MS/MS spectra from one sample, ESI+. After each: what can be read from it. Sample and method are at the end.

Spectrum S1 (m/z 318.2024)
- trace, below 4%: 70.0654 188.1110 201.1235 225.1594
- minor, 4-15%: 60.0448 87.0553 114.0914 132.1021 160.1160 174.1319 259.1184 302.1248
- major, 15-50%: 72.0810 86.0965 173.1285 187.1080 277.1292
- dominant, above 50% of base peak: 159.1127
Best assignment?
Tentatively Ser-Val-Leu, CC(C)CC(NC(=O)C(NC(=O)C(N)CO)C(C)C)C(=O)O or a related isomer (C14H27N3O5, [M+H]+). Likely class: Carboxylic acids and derivatives. Observed at 119 s.
Possible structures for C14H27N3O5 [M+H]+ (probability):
- Ser-Val-Ile, CCC(C)C(NC(=O)C(NC(=O)C(N)CO)C(C)C)C(=O)O: 0.20
- Ser-Val-Leu, CC(C)CC(NC(=O)C(NC(=O)C(N)CO)C(C)C)C(=O)O: 0.15
- Ser-Leu-Val, CC(C)CC(NC(=O)C(N)CO)C(=O)NC(C(=O)O)C(C)C: 0.07
- not listed: 0.58
Peak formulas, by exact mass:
- 60.0448 C2H6NO+
- 72.0810 C4H10N+
- 86.0965 C5H12N+
- 87.0553 C3H7N2O+
- 114.0914 C6H12NO+
- 132.1021 C6H14NO2+
- 159.1127 C7H15N2O2+
- 173.1285 C8H17N2O2+
- 187.1080 C8H15N2O3+

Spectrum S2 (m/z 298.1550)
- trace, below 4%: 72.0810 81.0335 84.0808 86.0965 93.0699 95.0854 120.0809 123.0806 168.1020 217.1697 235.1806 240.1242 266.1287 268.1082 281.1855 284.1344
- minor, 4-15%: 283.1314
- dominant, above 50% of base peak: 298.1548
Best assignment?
Ion C17H20N3O2+, likely [M+H]+ of C17H19N3O2; structure open. Observed at 169 s.
Peak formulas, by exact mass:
- 72.0810 C4H10N+
- 81.0335 C5H5O+
- 84.0808 C5H10N+
- 86.0965 C5H12N+
- 93.0699 C7H9+
- 95.0854 C7H11+
- 120.0809 C8H10N+
- 123.0806 C8H11O+
- 168.1020 C9H14NO2+
- 266.1287 C16H16N3O+
- 268.1082 C15H14N3O2+
- 283.1314 C16H17N3O2+•
- 298.1548 C17H20N3O2+ precursor

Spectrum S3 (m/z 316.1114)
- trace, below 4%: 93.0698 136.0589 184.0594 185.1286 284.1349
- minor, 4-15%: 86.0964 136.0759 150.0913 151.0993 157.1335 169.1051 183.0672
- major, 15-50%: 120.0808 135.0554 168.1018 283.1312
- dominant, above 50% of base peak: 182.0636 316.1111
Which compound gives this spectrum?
Likely 5-O-Desmethyl Omeprazole Sulfide, COc1c(C)cnc(CSc2nc3ccc(O)cc3[nH]2)c1C (C16H17N3O2S, [M+H]+). Likely class: Benzimidazoles. Observed at 156 s.
Possible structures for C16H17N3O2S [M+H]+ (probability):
- 5-O-Desmethyl Omeprazole Sulfide, COc1c(C)cnc(CSc2nc3ccc(O)cc3[nH]2)c1C: 0.77
- not listed: 0.23
Peak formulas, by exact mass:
- 86.0964 C5H12N+
- 120.0808 C8H10N+
- 135.0554 C7H7N2O+
- 136.0759 C8H10NO+
- 150.0913 C9H12NO+
- 151.0993 C9H13NO+•
- 168.1018 C9H14NO2+
- 182.0636 C9H12NOS+
- 283.1312 C16H17N3O2+•
- 316.1111 C16H18N3O2S+ precursor

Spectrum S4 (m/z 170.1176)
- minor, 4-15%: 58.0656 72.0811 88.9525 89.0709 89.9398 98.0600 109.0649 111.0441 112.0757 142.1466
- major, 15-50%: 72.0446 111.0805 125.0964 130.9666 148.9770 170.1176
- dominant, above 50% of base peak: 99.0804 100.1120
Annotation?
Tentative composition C9H16NO2+. Observed at 123 s.
Peak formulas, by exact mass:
- 58.0656 C3H8N+
- 72.0446 C3H6NO+
- 72.0811 C4H10N+
- 98.0600 C5H8NO+
- 99.0804 C6H11O+
- 100.1120 C6H14N+
- 109.0649 C7H9O+
- 111.0441 C6H7O2+
- 111.0805 C7H11O+
- 112.0757 C6H10NO+
- 125.0964 C8H13O+
- 170.1176 C9H16NO2+ precursor

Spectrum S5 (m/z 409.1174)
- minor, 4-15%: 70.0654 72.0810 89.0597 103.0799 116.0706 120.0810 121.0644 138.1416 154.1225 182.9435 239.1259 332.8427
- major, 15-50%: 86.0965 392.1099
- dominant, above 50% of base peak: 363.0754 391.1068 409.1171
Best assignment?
Precursor loses H2O to 391.1068, C2H6O to 363.0754. Low-mass fragments fit 154.1225 C9H16NO+, 121.0644 C8H9O+, 120.0810 C8H10N+, 116.0706 C5H10NO2+, 89.0597 C4H9O2+, 86.0965 C5H12N+, 72.0810 C4H10N+, 70.0654 C4H8N+. Possible markers: 86.0965 (leucine or isoleucine immonium). Candidate ion formulas, none certain: C17H21N4O6S+ (77% of fragment height); C25H17N2O4+ (73% of fragment height). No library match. Observed at 163 s.

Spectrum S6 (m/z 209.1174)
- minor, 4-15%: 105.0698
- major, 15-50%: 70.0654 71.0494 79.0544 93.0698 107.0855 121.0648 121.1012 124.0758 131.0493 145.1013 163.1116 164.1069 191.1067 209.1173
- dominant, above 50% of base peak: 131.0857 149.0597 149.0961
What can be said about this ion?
Precursor loses H2O to 191.1067, CH2O2 to 163.1116, C2H4O2 to 149.0961, CH2O2 + H2O to 145.1013. Low-mass fragments fit 164.1069 C10H14NO+, 163.1116 C11H15O+, 149.0961 C10H13O+, 145.1013 C11H13+, 131.0857 C10H11+, 121.1012 C9H13+, 121.0648 C8H9O+, 107.0855 C8H11+, 105.0698 C8H9+, 93.0698 C7H9+, 79.0544 C6H7+, 71.0494 C4H7O+, 70.0654 C4H8N+. Possible markers: 70.0654 (proline immonium). No formula scored well. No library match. Observed at 150 s.

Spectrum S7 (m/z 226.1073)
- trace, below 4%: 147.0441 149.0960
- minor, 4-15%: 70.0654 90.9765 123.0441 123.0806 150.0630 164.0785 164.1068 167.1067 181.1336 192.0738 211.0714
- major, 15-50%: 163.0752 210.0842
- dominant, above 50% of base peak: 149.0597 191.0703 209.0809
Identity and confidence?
Tentatively 5-(3,4-Dihydroxybenzyl)-4,5-dihydrofuran-2(3H)-one, O=C1CCC(Cc2ccc(O)c(O)c2)O1 or a related isomer (C11H12O4, [M+NH4]+). Observed at 131 s.
Possible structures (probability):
- 5-(3,4-Dihydroxybenzyl)-4,5-dihydrofuran-2(3H)-one, O=C1CCC(Cc2ccc(O)c(O)c2)O1 as [M+NH4]+: 0.37
- 5-(3',5'-dihydroxyphenyl)-gamma-valerolactone, O=C1CCC(Cc2cc(O)cc(O)c2)O1 as [M+NH4]+: 0.12
- 4-amino-5-(3,4-dihydroxyphenyl)pentanoic acid, NC(CCC(=O)O)Cc1ccc(O)c(O)c1 as [M+H]+: 0.07
- 5-[(2,3-dihydroxyphenyl)methyl]oxolan-2-one, O=C1CCC(Cc2cccc(O)c2O)O1 as [M+NH4]+: 0.05
- 4-[2-(3,4-dihydroxyphenyl)ethyl]oxetan-2-one, O=C1CC(CCc2ccc(O)c(O)c2)O1 as [M+NH4]+: 0.04
- not listed: 0.35
Peak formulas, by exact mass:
- 123.0441 C7H7O2+
- 123.0806 C8H11O+
- 149.0597 C9H9O2+
- 163.0752 C10H11O2+
- 164.1068 C10H14NO+
- 167.1067 C10H15O2+
- 191.0703 C11H11O3+
- 209.0809 C11H13O4+

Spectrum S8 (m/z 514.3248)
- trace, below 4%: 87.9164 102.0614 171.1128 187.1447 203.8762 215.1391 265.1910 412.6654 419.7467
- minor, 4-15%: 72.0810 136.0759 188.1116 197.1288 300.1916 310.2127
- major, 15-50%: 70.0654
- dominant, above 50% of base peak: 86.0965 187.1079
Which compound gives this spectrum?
Tentative composition C24H44N5O7+. Observed at 163 s.
Peak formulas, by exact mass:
- 70.0654 C4H8N+
- 72.0810 C4H10N+
- 86.0965 C5H12N+
- 136.0759 C8H10NO+
- 187.1079 C8H15N2O3+
- 197.1288 C10H17N2O2+
- 300.1916 C14H26N3O4+
- 310.2127 C16H28N3O3+

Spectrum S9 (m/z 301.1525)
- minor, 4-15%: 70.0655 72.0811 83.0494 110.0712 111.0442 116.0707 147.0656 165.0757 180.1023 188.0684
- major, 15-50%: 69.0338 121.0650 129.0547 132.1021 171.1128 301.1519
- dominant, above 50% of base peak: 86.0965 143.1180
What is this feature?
Ion C15H22N2NaO3+, likely [M+Na]+ of C15H22N2O3; structure open. Likely class: Carboxylic acids and derivatives. This ion alone may not settle the call. Observed at 156 s.
Peak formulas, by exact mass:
- 69.0338 C4H5O+
- 70.0655 C4H8N+
- 72.0811 C4H10N+
- 83.0494 C5H7O+
- 86.0965 C5H12N+
- 111.0442 C6H7O2+
- 116.0707 C5H10NO2+
- 121.0650 C8H9O+
- 129.0547 C6H9O3+
- 132.1021 C6H14NO2+
- 143.1180 C7H15N2O+
- 171.1128 C8H15N2O2+
- 180.1023 C10H14NO2+
- 188.0684 C9H11NNaO2+
- 301.1519 C15H22N2NaO3+ precursor

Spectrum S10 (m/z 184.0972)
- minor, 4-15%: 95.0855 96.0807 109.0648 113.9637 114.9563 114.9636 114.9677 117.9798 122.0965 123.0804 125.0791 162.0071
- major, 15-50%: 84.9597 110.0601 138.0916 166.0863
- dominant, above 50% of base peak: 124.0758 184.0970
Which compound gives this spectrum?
Ion C9H14NO3+, likely [M+H]+ of C9H13NO3; structure open. Observed at 146 s.
Possible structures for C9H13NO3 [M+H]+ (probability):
- CC1(C)OC(=O)C2C(=O)NCCC21: 0.07
- O=C(O)CC12CCCN1C(=O)CC2 (in silico): 0.04
- not listed: 0.89
Peak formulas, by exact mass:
- 95.0855 C7H11+
- 96.0807 C6H10N+
- 109.0648 C7H9O+
- 110.0601 C6H8NO+
- 122.0965 C8H12N+
- 123.0804 C8H11O+
- 124.0758 C7H10NO+
- 138.0916 C8H12NO+
- 166.0863 C9H12NO2+
- 184.0970 C9H14NO3+ precursor

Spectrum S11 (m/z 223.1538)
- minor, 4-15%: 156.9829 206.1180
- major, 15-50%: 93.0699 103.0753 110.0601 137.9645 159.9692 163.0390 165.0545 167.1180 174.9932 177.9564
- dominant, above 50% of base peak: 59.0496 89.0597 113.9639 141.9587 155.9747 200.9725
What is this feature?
Ion C10H23O5+, likely [M+H]+ of C10H22O5; structure open. Much of the strong signal is not assigned to this ion. Observed at 125 s.

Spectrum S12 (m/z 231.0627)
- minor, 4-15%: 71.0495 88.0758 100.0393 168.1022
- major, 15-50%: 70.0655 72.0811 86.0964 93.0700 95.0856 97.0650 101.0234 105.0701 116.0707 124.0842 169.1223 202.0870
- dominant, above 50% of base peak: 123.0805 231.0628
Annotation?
Low-mass fragments fit 123.0805 C8H11O+, 116.0707 C5H10NO2+, 105.0701 C8H9+, 101.0234 C4H5O3+, 100.0393 C4H6NO2+, 97.0650 C6H9O+, 95.0856 C7H11+, 93.0700 C7H9+, 88.0758 C4H10NO+, 86.0964 C5H12N+, 72.0811 C4H10N+, 71.0495 C4H7O+, 70.0655 C4H8N+. Possible markers: 86.0964 (leucine or isoleucine immonium), 70.0655 (proline immonium). No formula scored well. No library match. Observed at 147 s.

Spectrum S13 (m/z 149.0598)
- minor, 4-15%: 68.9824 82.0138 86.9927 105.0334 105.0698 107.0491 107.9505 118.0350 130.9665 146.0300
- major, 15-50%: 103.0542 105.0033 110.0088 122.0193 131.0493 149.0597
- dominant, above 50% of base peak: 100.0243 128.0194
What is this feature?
Ion C9H9O2+, likely [M+H]+ of C9H8O2; structure open. Much of the strong signal is not assigned to this ion. Observed at 146 s.

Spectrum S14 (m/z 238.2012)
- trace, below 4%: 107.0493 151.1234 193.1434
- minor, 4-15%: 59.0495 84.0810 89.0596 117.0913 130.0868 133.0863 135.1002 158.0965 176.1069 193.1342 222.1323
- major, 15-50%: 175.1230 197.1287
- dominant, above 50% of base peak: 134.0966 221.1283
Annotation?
Tentative composition C11H28NO4+. The call may need more than this one scan. Much of the strong signal is not assigned to this ion. Observed at 135 s.

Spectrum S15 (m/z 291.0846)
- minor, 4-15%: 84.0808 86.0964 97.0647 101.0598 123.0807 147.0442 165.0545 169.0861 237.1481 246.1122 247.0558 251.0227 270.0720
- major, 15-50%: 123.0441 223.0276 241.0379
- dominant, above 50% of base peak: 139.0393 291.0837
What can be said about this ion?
Low-mass fragments fit 169.0861 C9H13O3+, 139.0393 C7H7O3+, 123.0807 C8H11O+, 123.0441 C7H7O2+, 101.0598 C5H9O2+, 97.0647 C6H9O+, 86.0964 C5H12N+, 84.0808 C5H10N+. Possible markers: 86.0964 (leucine or isoleucine immonium), 84.0808 (lysine or pipecolate immonium). No formula scored well. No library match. Observed at 147 s.

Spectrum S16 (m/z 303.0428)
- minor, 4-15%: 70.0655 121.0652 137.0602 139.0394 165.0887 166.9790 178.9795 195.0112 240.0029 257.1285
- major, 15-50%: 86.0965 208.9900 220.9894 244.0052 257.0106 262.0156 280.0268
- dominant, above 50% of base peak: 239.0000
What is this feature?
Likely iron adduct ion: FeC13H15N2O3+. Observed at 160 s.

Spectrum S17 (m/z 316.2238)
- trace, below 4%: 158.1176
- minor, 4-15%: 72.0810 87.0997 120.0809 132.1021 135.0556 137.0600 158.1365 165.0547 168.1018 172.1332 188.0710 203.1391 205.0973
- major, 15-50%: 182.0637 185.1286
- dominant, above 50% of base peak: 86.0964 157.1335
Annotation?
Tentative composition C15H30N3O4+. A better scan would help confirm this. Observed at 155 s.
Possible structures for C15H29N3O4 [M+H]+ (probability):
- Ala-Ile-Ile, CCC(C)C(NC(=O)C(NC(=O)C(C)N)C(C)CC)C(=O)O: 0.05
- Ala-Ile-Leu, CCC(C)C(NC(=O)C(C)N)C(=O)NC(CC(C)C)C(=O)O: 0.04
- Ala-Leu-Ile, CCC(C)C(NC(=O)C(CC(C)C)NC(=O)C(C)N)C(=O)O: 0.03
- not listed: 0.88
Peak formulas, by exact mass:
- 72.0810 C4H10N+
- 86.0964 C5H12N+
- 120.0809 C8H10N+
- 132.1021 C6H14NO2+
- 135.0556 C7H7N2O+
- 137.0600 C8H9O2+
- 157.1335 C8H17N2O+
- 165.0547 C9H9O3+
- 168.1018 C9H14NO2+
- 172.1332 C9H18NO2+
- 185.1286 C9H17N2O2+
- 203.1391 C9H19N2O3+

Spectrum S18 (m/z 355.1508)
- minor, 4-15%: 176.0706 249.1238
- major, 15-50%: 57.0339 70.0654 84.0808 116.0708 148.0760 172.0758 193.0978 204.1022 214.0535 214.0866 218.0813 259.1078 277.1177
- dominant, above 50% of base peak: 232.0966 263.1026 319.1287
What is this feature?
Ion C16H23N2O7+, likely [M+H]+ of C16H22N2O7; structure open. Observed at 160 s.
Peak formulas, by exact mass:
- 57.0339 C3H5O+
- 70.0654 C4H8N+
- 84.0808 C5H10N+
- 116.0708 C5H10NO2+
- 148.0760 C9H10NO+
- 172.0758 C11H10NO+
- 176.0706 C10H10NO2+
- 193.0978 C10H13N2O2+
- 204.1022 C12H14NO2+
- 214.0866 C13H12NO2+
- 218.0813 C12H12NO3+
- 232.0966 C13H14NO3+
- 249.1238 C13H17N2O3+
- 259.1078 C14H15N2O3+
- 263.1026 C13H15N2O4+
- 277.1177 C14H17N2O4+
- 319.1287 C16H19N2O5+

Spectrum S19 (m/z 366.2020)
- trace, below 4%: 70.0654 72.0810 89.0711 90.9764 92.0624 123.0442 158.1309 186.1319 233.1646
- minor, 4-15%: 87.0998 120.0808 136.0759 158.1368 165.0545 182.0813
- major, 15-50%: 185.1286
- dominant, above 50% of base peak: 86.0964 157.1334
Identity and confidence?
Tentatively Ala-Ile-Tyr, CCC(C)C(NC(=O)C(C)N)C(=O)NC(Cc1ccc(O)cc1)C(=O)O or a related isomer (C18H27N3O5, [M+H]+). Likely class: Polypeptides. Observed at 130 s.
Possible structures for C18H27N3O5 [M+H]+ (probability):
- Ile-Ala-Tyr, CCC(C)C(N)C(=O)NC(C)C(=O)NC(Cc1ccc(O)cc1)C(=O)O: 0.17
- Ala-Ile-Tyr, CCC(C)C(NC(=O)C(C)N)C(=O)NC(Cc1ccc(O)cc1)C(=O)O: 0.10
- Leu-Ala-Tyr, CC(C)CC(N)C(=O)NC(C)C(=O)NC(Cc1ccc(O)cc1)C(=O)O: 0.06
- not listed: 0.67
Peak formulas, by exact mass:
- 86.0964 C5H12N+
- 120.0808 C8H10N+
- 136.0759 C8H10NO+
- 157.1334 C8H17N2O+
- 165.0545 C9H9O3+
- 182.0813 C9H12NO3+
- 185.1286 C9H17N2O2+

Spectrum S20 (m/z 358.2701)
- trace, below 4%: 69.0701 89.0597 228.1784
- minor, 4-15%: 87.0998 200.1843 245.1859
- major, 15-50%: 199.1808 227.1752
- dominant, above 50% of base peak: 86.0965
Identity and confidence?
Ion C18H36N3O4+, likely [M+H]+ of C18H35N3O4; structure open. Observed at 169 s.
Possible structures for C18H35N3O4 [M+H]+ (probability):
- Leu-leu-leu, CC(C)CC(N)C(=O)NC(CC(C)C)C(=O)NC(CC(C)C)C(=O)O: 0.15
- Ile-Ile-Ile, CCC(C)C(N)C(=O)NC(C(=O)NC(C(=O)O)C(C)CC)C(C)CC: 0.04
- not listed: 0.81
Peak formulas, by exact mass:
- 86.0965 C5H12N+
- 199.1808 C11H23N2O+
- 227.1752 C12H23N2O2+
- 245.1859 C12H25N2O3+

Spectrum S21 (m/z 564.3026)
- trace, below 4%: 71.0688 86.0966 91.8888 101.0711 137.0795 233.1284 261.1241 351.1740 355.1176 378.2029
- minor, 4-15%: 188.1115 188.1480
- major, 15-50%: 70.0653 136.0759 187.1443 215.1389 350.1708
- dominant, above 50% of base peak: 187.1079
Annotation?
Low-mass fragments fit 136.0759 C8H10NO+, 70.0653 C4H8N+. Possible markers: 136.0759 (tyrosine immonium), 70.0653 (proline immonium). No formula scored well. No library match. Observed at 142 s.

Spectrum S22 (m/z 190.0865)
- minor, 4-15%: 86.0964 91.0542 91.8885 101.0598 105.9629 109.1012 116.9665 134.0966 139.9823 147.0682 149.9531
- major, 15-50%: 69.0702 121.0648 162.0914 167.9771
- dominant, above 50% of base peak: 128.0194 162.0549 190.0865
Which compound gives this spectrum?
Tentative composition C11H12NO2+. Observed at 179 s.
Possible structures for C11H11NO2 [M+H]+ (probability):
- 5,6,7-trimethyl-1H-indole-2,3-dione, Cc1cc2c(c(C)c1C)NC(=O)C2=O: 0.14
- not listed: 0.86
Peak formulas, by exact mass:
- 69.0702 C5H9+
- 91.0542 C7H7+
- 101.0598 C5H9O2+
- 121.0648 C8H9O+
- 134.0966 C9H12N+
- 147.0682 C9H9NO+•
- 162.0549 C9H8NO2+
- 162.0914 C10H12NO+
- 190.0865 C11H12NO2+ precursor

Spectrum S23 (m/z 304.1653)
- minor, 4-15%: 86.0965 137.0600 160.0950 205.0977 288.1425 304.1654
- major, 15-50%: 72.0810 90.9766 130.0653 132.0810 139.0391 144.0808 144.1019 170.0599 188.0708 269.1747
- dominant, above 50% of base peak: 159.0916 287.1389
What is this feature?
[M+H]+ of C16H21N3O3; probably Val-trp, CC(C)C(N)C(=O)NC(Cc1c[nH]c2ccccc12)C(=O)O or a near isomer. Likely class: Carboxylic acids and derivatives. Observed at 138 s.
Possible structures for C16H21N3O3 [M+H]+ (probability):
- Val-trp, CC(C)C(N)C(=O)NC(Cc1c[nH]c2ccccc12)C(=O)O: 0.71
- tryptophylvaline, CC(C)C(NC(=O)C(N)Cc1c[nH]c2ccccc12)C(=O)O: 0.04
- 2-(2-aminopentanoylamino)-3-(1H-indol-3-yl)propanoic acid, CCCC(N)C(=O)NC(Cc1c[nH]c2ccccc12)C(=O)O: 0.03
- not listed: 0.22
Peak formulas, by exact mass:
- 72.0810 C4H10N+
- 86.0965 C5H12N+
- 130.0653 C9H8N+
- 132.0810 C9H10N+
- 137.0600 C8H9O2+
- 139.0391 C7H7O3+
- 144.0808 C10H10N+
- 144.1019 C7H14NO2+
- 159.0916 C10H11N2+
- 170.0599 C11H8NO+
- 188.0708 C11H10NO2+
- 205.0977 C11H13N2O2+
- 287.1389 C16H19N2O3+
- 304.1654 C16H22N3O3+ precursor

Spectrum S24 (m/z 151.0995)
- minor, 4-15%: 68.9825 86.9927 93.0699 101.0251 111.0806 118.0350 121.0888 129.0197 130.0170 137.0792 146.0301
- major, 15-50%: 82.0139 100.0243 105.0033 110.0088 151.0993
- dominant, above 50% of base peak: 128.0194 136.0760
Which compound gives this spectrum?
Low-mass fragments fit 136.0760 C8H10NO+, 111.0806 C7H11O+, 93.0699 C7H9+. Possible markers: 136.0760 (tyrosine immonium). No formula scored well. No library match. Observed at 157 s.

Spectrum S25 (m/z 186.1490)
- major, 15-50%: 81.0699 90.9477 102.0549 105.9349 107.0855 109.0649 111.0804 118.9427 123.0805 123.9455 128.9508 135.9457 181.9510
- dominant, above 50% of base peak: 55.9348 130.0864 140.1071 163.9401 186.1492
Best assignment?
Tentative composition C10H20NO2+. Much of the strong signal is not assigned to this ion. Observed at 114 s.

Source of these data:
Organism: Homo sapiens
MS platform: Q Exactive
Preparation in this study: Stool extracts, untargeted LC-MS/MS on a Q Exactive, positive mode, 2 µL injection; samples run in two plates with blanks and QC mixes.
Material: stool
Clinical group: schizophrenia
Method: positive mode, Q Exactive
Project: Schizophrenia and aging study
